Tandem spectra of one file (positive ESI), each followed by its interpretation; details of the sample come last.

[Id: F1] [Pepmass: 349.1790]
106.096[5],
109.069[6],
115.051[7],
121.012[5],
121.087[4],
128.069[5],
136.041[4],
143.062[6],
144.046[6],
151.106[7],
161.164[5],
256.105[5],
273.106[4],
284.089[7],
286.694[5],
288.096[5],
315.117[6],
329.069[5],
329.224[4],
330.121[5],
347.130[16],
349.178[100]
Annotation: Small ions: 161.164 C8H21N2O+, 106.096 C3H12N3O+. No formula scored well. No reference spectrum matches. Retention time: 6.3 min.

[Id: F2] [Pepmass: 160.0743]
89.033[30],
98.087[8],
100.020[39],
115.085[33],
116.015[16],
117.057[100],
130.063[82] <C9H8N+ loss of CH2O>,
131.060[28],
144.064[27]
Annotation: Tentative composition C10H10NO+. (p = 0.66). Retention time: 6.3 min.
Ranked candidates for C10H9NO [M+H]+: 0.32 6-methoxyquinoline, COc1ccc2ncccc2c1; 0.68 not listed

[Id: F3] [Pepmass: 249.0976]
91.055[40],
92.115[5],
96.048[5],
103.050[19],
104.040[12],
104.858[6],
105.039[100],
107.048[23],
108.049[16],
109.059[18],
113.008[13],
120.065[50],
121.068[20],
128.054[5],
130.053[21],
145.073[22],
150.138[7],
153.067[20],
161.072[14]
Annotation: Ranked ion formulas (unconfirmed): C11H13N4O3+ (65% of fragment height). If right, neutral C11H12N4O3, [M+H]+. Under C11H13N4O3+: peaks explained: 153.067 C7H9N2O2+, 107.048 C7H7O+, 103.050 C3H7N2O2+, 91.055 C7H7+. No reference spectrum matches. Retention time: 6.6 min.

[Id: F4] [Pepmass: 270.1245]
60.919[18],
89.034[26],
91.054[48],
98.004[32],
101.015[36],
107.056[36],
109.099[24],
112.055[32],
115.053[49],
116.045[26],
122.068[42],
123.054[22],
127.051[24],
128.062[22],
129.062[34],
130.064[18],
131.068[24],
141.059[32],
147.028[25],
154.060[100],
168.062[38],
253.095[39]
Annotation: Precursor loses NH3 to 253.095. Ranked ion formulas (unconfirmed): C12H20N3O2S+ (70% of fragment height). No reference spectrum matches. Retention time: 6.7 min.

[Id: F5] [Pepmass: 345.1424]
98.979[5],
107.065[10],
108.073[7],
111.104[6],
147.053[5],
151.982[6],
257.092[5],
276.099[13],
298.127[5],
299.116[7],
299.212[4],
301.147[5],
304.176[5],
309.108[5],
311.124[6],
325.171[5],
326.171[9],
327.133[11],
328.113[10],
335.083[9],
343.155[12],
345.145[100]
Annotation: Precursor loses NH3 to 328.113. No formula scored well. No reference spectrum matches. Retention time: 6.9 min.

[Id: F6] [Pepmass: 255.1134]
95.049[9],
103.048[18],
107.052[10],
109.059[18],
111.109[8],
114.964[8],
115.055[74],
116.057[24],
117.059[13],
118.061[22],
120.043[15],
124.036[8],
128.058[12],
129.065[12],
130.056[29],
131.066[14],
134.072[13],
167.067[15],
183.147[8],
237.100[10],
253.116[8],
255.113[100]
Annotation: Precursor loses H2O to 237.100. Small ions: 103.048 C3H7N2O2+. No formula scored well. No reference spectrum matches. Retention time: 7.0 min.

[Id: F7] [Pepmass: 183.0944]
115.054[100] <C9H7+ loss of C3H4N2>,
116.055[13],
140.049[6] <C10H6N+ loss of C2H5N>,
141.058[4],
183.094[10]
Annotation: [M+H]+ of C12H10N2, probably Harman, Cc1nccc2c1[nH]c1ccccc12. Class: Harmala alkaloids. (p = 0.80). Retention time: 7.0 min.
Ranked candidates for C12H10N2 [M+H]+: 0.80 Harman, Cc1nccc2c1[nH]c1ccccc12; 0.20 not listed

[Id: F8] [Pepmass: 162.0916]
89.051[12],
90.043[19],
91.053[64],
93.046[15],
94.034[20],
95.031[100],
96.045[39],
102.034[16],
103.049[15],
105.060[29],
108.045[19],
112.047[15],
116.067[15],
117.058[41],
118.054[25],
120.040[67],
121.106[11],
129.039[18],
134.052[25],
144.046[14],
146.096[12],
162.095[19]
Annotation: Tentative composition C10H12NO+. Much of the strong signal is not assigned to this ion. Retention time: 7.1 min.

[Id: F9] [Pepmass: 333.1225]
91.049[7] <C2H7N2O2+>,
115.064[9],
117.052[8],
118.064[74] <C8H8N+>,
121.073[6],
130.064[100] <C9H8N+>,
131.068[11],
133.075[7] <C8H9N2+>,
144.078[7] <C10H10N+>,
158.068[16],
159.072[15],
160.078[15],
271.084[12] <C18H11N2O+ loss of C2H6O2>,
272.097[10],
295.108[7] <C17H15N2O3+ loss of C3H2>,
303.128[6],
314.209[6],
315.121[15],
316.110[17],
317.124[11],
331.143[13],
333.127[28]
Annotation: Likely formula C20H16N2O3 ([M+H]+, ion C20H17N2O3+). (p = 0.83). Retention time: 7.2 min.

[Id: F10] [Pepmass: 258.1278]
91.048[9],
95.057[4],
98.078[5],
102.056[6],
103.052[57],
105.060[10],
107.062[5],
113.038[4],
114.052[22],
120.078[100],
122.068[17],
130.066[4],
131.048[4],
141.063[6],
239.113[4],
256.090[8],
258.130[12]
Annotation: Small ions: 102.056 C4H8NO2+. Ranked ion formulas (unconfirmed): C11H20N3O2S+ (64% of fragment height). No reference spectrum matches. Retention time: 7.3 min.

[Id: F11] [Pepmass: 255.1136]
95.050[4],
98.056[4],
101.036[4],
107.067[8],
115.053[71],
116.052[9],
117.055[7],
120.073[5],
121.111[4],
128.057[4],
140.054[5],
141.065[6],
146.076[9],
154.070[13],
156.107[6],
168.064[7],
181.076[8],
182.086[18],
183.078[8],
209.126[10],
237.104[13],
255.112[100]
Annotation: Ranked ion formulas (unconfirmed): C12H19N2O2S+ (61% of fragment height). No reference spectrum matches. Retention time: 7.7 min.

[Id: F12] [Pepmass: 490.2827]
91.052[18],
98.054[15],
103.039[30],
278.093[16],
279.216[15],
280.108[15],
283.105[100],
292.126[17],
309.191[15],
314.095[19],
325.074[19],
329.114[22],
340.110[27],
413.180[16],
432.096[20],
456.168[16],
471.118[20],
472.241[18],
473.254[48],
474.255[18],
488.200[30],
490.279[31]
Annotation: Precursor loses NH3 to 473.254. No formula scored well. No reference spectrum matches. Retention time: 7.8 min.

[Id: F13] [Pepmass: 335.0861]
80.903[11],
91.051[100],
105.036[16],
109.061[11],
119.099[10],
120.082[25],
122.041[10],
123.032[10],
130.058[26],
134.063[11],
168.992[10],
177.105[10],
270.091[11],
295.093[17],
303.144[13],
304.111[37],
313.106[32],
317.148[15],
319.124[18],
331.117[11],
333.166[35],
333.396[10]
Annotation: Likely formula C19H14N2O2S ([M+H]+, ion C19H15N2O2S+). Retention time: 7.9 min.

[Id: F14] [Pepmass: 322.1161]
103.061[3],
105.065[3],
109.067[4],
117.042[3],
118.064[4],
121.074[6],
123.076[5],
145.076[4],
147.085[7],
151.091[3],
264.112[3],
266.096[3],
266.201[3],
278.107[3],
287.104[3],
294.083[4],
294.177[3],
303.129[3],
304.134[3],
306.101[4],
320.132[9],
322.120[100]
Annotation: Precursor loses C2H4 to 294.083. No formula scored well. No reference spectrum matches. Retention time: 7.9 min.

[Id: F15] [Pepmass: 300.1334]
113.070[4] <C5H9N2O+>,
130.063[28] <C9H8N+>,
132.043[15] <C8H6NO+>,
155.079[3] <C7H11N2O2+>,
182.091[4] <C8H12N3O2+>,
249.103[5],
267.109[19],
268.112[5],
269.125[4],
281.129[24],
282.125[79] <C16H16N3O2+ loss of H2O>,
283.125[22],
300.134[100] <precursor>
Annotation: Likely formula C16H17N3O3 ([M+H]+, ion C16H18N3O3+). (p = 0.83). Retention time: 7.9 min.
Ranked candidates for C16H17N3O3 [M+H]+: 0.22 O=C1C2CC3(O)c4ccccc4NC3N2C(=O)C2CCCN12; 0.06 O=C1NC(CC23OC2Nc2ccccc23)C(=O)N2CCCC12 (in silico); 0.04 CC12CCC(=O)N1C(Cc1c[nH]c3ccccc13)C(=O)N2O; 0.68 not listed

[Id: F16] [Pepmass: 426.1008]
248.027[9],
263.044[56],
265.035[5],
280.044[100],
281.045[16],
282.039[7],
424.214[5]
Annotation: Precursor loses C6H10O4 to 280.044. Ranked ion formulas (unconfirmed): C14H24N3O8S2+ (83% of fragment height). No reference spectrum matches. Retention time: 8.0 min.

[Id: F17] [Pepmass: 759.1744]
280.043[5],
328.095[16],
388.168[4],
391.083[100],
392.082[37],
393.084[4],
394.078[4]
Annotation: Ranked ion formulas (unconfirmed): C35H35O19+ (93% of fragment height). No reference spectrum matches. Retention time: 8.1 min.

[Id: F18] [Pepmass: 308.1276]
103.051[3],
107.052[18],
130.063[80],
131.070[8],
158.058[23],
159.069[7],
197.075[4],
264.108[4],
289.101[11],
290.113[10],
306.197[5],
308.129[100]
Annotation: Precursor loses H2O to 290.113. Ranked ion formulas (unconfirmed): C11H22N3O5S+ (71% of fragment height). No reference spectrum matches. Retention time: 8.1 min.

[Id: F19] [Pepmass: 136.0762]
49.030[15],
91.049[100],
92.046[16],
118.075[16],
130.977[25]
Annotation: Tentative composition C8H10NO+. Much of the strong signal is not assigned to this ion. Retention time: 8.2 min.

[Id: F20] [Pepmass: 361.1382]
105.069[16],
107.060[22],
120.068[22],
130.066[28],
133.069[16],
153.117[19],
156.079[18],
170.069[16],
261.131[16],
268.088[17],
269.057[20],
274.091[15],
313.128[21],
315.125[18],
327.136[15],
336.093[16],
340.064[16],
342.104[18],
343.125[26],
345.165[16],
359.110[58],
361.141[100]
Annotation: Precursor loses H2O to 343.125. No formula scored well. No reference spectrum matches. Retention time: 8.6 min.

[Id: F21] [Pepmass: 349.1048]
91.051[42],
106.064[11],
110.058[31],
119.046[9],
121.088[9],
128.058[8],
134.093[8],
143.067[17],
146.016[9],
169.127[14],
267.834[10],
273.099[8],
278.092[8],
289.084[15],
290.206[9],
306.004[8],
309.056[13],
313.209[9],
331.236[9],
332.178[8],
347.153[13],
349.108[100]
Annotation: Precursor loses C2H4O2 to 289.084. No formula scored well. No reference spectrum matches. Retention time: 8.6 min.

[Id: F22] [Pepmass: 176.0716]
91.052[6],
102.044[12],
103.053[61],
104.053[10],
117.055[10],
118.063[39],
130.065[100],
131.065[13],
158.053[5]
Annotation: Precursor loses CH2O2 to 130.065. Ranked ion formulas (unconfirmed): C10H10NO2+ (45% of fragment height). If right, neutral C10H9NO2, [M+H]+. Under C10H10NO2+: fragments: 130.065 C9H8N+, 118.063 C8H8N+, 103.053 C8H7+. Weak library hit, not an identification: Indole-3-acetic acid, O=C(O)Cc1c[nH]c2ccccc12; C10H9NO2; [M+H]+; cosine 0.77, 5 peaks. Retention time: 8.7 min.

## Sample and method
Source: Bacteria (unidentified marine isolate)
Acquired on: micrOTOF-Q II
Method: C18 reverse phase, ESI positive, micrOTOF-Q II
Extract: ethyl acetate
Medium: A1 liquid medium
Insecticidal activity class: C
Material: bacterial culture extract
Data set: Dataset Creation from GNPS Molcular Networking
Tags: Marine, Bacteria
Accession: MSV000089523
